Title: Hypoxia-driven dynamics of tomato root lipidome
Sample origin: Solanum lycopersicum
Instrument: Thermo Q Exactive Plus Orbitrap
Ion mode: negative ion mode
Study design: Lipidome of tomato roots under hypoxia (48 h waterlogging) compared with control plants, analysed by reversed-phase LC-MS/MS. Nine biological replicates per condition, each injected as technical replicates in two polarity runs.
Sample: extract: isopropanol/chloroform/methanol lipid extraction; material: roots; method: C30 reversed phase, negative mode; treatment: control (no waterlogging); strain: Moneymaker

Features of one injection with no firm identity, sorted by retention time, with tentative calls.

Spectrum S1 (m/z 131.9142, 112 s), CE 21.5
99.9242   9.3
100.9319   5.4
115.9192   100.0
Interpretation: Likely inorganic or metal-containing ion. A better scan would help confirm this. Confidence 0.78.

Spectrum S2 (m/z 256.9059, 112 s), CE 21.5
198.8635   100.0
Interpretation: Likely inorganic or metal-containing ion. A better scan would help confirm this. Confidence 0.78.

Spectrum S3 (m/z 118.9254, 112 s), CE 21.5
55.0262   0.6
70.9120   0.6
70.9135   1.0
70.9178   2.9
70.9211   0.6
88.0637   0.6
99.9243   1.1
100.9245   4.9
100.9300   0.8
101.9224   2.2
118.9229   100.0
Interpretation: Likely inorganic or metal-containing ion. Confidence 0.80.

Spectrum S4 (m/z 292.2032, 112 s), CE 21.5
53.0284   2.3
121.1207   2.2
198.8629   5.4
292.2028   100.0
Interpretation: Tentative composition C15H31O3S-. What was isolated is the M+1 isotope of that ion.

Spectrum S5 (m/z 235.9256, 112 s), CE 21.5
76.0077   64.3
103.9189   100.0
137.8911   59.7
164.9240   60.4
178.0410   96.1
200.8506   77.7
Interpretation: Likely inorganic or metal-containing ion. Confidence 0.65.

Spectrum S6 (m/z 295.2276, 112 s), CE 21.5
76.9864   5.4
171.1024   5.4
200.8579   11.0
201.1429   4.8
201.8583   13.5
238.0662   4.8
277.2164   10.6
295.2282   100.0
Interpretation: Composition C18H31O3-; not identified further. A better scan would help confirm this. The spectrum may be mixed.

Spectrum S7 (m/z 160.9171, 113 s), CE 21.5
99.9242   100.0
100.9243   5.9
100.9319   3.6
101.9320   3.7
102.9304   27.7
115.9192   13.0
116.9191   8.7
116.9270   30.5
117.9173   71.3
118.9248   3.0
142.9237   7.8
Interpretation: Likely inorganic or metal-containing ion. Confidence 0.80. The spectrum may be mixed.

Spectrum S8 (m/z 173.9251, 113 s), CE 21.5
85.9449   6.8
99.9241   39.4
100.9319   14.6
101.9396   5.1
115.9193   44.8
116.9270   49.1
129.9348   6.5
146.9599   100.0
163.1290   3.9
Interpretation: Likely inorganic or metal-containing ion. Confidence 0.80.
